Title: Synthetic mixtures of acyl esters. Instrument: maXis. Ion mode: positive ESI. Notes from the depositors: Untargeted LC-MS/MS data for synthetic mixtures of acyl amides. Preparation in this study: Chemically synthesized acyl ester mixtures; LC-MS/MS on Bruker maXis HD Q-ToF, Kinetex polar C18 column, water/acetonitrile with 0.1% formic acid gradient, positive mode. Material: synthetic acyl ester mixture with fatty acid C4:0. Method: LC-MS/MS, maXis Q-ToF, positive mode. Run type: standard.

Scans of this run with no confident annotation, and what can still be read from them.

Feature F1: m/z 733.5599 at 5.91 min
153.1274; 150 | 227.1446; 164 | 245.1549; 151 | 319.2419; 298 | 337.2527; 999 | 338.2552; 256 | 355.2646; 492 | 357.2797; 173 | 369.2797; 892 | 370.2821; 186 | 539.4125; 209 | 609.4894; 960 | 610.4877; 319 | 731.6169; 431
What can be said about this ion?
Fragments with one fitting formula: 153.1274 C10H17O+.

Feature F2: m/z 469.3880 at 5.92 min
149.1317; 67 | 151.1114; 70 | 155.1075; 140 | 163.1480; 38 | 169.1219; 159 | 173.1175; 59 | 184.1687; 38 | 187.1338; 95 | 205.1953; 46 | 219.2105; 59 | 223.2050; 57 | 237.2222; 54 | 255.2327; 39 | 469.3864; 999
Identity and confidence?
Ion formula probably C28H53O5+. (p = 0.58).
Peak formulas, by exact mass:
m/z 469.3864 precursor
m/z 223.2050 C15H27O+
m/z 219.2105 C16H27+
m/z 205.1953 C15H25+
m/z 173.1175 C9H17O3+
m/z 169.1219 C10H17O2+
m/z 163.1480 C12H19+
m/z 151.1114 C10H15O+
m/z 149.1317 C11H17+

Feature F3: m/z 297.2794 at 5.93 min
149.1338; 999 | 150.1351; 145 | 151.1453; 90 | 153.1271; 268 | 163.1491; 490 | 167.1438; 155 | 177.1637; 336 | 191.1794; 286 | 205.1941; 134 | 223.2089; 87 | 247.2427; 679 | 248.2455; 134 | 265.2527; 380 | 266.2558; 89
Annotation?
Losses from the precursor: CH4O to 265.2527. Fragments with one fitting formula: 153.1271 C10H17O+.

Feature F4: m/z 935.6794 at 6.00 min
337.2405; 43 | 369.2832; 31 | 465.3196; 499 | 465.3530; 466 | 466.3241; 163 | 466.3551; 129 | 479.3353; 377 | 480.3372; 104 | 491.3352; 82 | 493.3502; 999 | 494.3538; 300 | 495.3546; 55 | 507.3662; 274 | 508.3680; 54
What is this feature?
Ion formula probably C52H96NaO12+. This ion alone may not settle the call. (p = 0.65).
Peak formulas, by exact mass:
m/z 465.3530 C26H50NaO5+

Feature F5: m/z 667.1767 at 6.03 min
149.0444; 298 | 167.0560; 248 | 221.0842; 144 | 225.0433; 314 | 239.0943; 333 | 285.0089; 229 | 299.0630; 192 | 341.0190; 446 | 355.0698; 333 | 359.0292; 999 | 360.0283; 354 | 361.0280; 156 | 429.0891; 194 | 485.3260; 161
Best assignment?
Reads as siloxane background ion. (p = 0.95)

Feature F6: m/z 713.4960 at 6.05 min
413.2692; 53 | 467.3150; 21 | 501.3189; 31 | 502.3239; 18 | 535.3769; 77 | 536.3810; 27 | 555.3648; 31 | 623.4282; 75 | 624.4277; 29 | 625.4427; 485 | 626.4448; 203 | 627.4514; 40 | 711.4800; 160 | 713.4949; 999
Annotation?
Ion formula probably C41H70NaO8+. (p = 0.61).
Peak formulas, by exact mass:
m/z 713.4949 precursor
m/z 555.3648 C32H52NaO6+
m/z 535.3769 C33H52NaO4+
m/z 413.2692 C26H37O4+

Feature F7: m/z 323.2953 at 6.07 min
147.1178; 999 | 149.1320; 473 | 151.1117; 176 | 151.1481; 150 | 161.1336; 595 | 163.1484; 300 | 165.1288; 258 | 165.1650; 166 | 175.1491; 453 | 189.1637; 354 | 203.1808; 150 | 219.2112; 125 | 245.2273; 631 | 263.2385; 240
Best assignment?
Fragments with one fitting formula: 163.1484 C12H19+, 151.1481 C11H19+, 151.1117 C10H15O+, 149.1320 C11H17+.

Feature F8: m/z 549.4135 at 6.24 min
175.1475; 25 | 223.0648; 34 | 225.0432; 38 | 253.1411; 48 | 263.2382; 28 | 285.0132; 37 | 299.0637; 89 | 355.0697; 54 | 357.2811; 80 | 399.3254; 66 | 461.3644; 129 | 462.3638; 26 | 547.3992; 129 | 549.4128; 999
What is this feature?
Ion formula probably C31H58NaO6+. A better scan would help confirm this.

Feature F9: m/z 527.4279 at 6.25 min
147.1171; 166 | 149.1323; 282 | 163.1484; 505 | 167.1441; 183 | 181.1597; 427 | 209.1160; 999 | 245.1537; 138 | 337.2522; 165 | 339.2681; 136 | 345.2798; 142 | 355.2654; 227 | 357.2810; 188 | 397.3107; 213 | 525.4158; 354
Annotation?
Ion formula probably C31H59O6+. A better scan would help confirm this.

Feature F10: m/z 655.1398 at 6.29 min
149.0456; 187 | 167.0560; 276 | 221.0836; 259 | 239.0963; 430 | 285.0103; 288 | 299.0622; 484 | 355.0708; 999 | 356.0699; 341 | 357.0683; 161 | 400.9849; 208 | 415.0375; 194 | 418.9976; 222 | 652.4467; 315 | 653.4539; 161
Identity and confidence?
Fragments with one fitting formula: 167.0560 C6H7N4O2+, 149.0456 C6H5N4O+.

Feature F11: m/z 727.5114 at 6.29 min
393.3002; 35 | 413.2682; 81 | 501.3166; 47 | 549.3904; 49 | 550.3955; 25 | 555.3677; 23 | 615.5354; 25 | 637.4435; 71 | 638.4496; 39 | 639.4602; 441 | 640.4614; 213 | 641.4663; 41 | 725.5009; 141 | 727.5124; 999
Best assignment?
Ion formula probably C42H72NaO8+. (p = 0.60).
Structure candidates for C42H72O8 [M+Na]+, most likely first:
0.11 C=C1CC2OC(C3C(C(C)C)C(OC(=O)CCCCCCCCCCCCCCC)CC(C)(OC(=O)CCC)C23)C(C)(OC(C)=O)CCC1O (in silico)
0.89 other
Peak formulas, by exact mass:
m/z 727.5124 precursor
m/z 615.5354 C40H71O4+
m/z 549.3904 C34H54NaO4+
m/z 501.3166 C28H46NaO6+
m/z 413.2682 C26H37O4+
m/z 393.3002 C24H41O4+

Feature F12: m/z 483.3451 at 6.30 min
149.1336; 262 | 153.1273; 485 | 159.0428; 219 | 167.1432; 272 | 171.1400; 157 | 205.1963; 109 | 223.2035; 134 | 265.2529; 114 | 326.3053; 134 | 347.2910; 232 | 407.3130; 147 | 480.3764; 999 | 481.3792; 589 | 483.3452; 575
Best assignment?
Fragments with one fitting formula: 167.1432 C11H19O+, 153.1273 C10H17O+.

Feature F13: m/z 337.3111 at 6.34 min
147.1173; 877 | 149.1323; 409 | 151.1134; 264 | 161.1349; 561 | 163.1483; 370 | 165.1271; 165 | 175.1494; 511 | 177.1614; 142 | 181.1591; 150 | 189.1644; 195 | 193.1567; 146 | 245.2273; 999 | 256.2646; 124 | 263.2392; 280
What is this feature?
Ion formula probably C22H41O2+. A better scan would help confirm this.

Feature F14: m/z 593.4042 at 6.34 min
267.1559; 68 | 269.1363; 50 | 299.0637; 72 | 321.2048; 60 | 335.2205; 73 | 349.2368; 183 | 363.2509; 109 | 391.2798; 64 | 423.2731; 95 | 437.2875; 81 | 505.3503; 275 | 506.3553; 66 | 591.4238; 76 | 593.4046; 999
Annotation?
Ion formula probably C32H58NaO8+. A better scan would help confirm this. (p = 0.53).
Peak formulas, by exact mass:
m/z 593.4046 precursor
m/z 423.2731 C24H39O6+
m/z 391.2798 C22H40NaO4+
m/z 349.2368 C21H33O4+
m/z 335.2205 C20H31O4+
m/z 321.2048 C19H29O4+
m/z 269.1363 C12H22NaO5+
m/z 267.1559 C13H24NaO4+

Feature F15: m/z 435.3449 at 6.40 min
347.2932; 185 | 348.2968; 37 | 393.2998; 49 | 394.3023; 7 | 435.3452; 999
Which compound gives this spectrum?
[M+Na]+ of C25H48O4; a weak lead is 6-nonadecan-9-yloxy-6-oxohexanoic acid, CCCCCCCCCCC(CCCCCCCC)OC(=O)CCCCC(=O)O or something close to it. Likely class: Fatty Acyls. This ion alone may not settle the call. (p = 0.51).
Peak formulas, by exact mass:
m/z 435.3452 precursor
m/z 347.2932 C23H39O2+ (loss of C2H9NaO2)
